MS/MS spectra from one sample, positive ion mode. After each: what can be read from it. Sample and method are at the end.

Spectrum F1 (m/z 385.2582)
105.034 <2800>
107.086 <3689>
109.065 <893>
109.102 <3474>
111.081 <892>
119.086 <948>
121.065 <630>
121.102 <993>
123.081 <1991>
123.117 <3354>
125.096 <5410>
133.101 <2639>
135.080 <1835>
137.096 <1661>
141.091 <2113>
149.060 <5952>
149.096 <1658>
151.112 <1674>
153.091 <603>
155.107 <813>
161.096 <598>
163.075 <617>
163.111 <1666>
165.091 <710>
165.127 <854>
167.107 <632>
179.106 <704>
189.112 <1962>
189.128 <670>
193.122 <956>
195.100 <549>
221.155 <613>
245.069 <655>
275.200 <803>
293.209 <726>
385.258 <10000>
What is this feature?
Low-mass fragments fit 155.107 C9H15O2+, 149.096 C10H13O+, 133.101 C10H13+, 125.096 C8H13O+, 123.117 C9H15+, 123.081 C8H11O+, 121.065 C8H9O+, 119.086 C9H11+, 111.081 C7H11O+, 109.102 C8H13+, 109.065 C7H9O+, 107.086 C8H11+. Formula: undetermined. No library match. Retention time: 247 s.

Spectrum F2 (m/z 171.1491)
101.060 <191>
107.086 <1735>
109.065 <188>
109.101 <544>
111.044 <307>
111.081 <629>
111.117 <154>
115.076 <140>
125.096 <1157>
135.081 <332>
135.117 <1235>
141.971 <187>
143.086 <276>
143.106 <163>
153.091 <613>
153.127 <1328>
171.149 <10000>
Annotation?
Low-mass fragments fit 111.117 C8H15+, 111.081 C7H11O+, 109.101 C8H13+. Formula: undetermined. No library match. Retention time: 248 s.

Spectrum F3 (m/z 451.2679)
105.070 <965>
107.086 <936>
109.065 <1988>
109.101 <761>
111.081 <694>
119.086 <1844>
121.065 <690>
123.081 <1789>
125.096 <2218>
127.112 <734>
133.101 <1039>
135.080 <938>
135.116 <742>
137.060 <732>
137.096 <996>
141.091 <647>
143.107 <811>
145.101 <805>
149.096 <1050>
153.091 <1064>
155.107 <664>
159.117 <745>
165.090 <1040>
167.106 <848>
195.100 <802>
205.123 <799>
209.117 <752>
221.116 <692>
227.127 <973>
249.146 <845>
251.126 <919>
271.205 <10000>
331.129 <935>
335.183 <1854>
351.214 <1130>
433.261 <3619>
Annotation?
Low-mass fragments fit 159.117 C12H15+, 155.107 C9H15O2+, 149.096 C10H13O+, 145.101 C11H13+, 143.107 C8H15O2+, 141.091 C8H13O2+, 137.096 C9H13O+, 135.116 C10H15+, 133.101 C10H13+, 123.081 C8H11O+, 121.065 C8H9O+, 119.086 C9H11+, 111.081 C7H11O+, 109.101 C8H13+, 109.065 C7H9O+, 107.086 C8H11+, 105.070 C8H9+. Formula: undetermined. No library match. Retention time: 248 s.

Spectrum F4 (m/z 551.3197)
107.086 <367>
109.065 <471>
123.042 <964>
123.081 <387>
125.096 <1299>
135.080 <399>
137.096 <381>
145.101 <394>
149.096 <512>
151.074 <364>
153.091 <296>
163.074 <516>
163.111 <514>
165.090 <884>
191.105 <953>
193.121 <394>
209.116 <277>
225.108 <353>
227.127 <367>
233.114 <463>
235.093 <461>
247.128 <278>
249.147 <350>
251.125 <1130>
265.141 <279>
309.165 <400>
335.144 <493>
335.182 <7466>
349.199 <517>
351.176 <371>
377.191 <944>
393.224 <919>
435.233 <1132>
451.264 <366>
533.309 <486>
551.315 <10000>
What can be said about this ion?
Low-mass fragments fit 145.101 C11H13+, 125.096 C8H13O+, 123.081 C8H11O+, 109.065 C7H9O+. Formula: undetermined. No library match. Retention time: 248 s.

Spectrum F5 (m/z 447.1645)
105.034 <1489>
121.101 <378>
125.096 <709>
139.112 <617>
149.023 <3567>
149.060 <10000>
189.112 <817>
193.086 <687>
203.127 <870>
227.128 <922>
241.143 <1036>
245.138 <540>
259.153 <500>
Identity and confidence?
Low-mass fragments fit 125.096 C8H13O+. Formula: undetermined. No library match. Retention time: 249 s.

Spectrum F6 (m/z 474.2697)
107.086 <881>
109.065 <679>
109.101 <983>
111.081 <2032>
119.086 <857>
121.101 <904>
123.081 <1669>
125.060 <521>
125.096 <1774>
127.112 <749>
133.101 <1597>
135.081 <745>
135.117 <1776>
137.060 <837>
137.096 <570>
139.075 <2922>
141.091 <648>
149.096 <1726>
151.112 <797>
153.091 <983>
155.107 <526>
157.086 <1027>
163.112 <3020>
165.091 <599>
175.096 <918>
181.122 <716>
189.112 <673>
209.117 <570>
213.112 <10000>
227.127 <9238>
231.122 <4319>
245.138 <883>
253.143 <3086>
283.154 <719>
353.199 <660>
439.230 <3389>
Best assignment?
Low-mass fragments fit 163.112 C11H15O+, 157.086 C8H13O3+, 155.107 C9H15O2+, 141.091 C8H13O2+, 135.117 C10H15+, 135.081 C9H11O+, 133.101 C10H13+, 125.096 C8H13O+, 123.081 C8H11O+, 119.086 C9H11+, 111.081 C7H11O+, 109.101 C8H13+, 109.065 C7H9O+, 107.086 C8H11+. Formula: undetermined. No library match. Retention time: 249 s.

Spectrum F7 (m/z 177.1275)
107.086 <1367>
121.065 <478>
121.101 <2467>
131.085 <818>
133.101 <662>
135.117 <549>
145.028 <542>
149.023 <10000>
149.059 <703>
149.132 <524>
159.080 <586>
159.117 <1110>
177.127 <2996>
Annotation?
Low-mass fragments fit 159.117 C12H15+, 149.132 C11H17+, 135.117 C10H15+, 133.101 C10H13+, 131.085 C10H11+, 107.086 C8H11+. Formula: undetermined. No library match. Retention time: 249 s.

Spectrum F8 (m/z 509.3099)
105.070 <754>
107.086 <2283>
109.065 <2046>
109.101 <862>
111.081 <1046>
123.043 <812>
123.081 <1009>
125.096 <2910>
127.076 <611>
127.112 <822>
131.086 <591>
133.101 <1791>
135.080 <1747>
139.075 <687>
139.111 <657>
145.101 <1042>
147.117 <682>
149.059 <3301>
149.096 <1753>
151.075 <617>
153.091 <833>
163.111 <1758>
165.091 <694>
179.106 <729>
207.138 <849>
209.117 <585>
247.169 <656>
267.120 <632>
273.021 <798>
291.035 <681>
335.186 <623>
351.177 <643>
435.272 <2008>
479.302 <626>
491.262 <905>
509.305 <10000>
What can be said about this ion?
Low-mass fragments fit 147.117 C11H15+, 145.101 C11H13+, 133.101 C10H13+, 131.086 C10H11+, 127.076 C7H11O2+, 125.096 C8H13O+, 123.081 C8H11O+, 111.081 C7H11O+, 109.101 C8H13+, 109.065 C7H9O+, 107.086 C8H11+, 105.070 C8H9+. Formula: undetermined. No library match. Retention time: 249 s.

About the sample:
Listed for the study as a whole: Homo sapiens, Felis catus
Instrument: qExactive
Study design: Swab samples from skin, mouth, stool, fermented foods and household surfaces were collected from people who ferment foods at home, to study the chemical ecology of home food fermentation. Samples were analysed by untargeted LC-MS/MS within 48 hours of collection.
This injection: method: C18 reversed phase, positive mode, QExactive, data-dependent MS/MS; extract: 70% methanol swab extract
Project: Fermentation Festival Samples GNPS
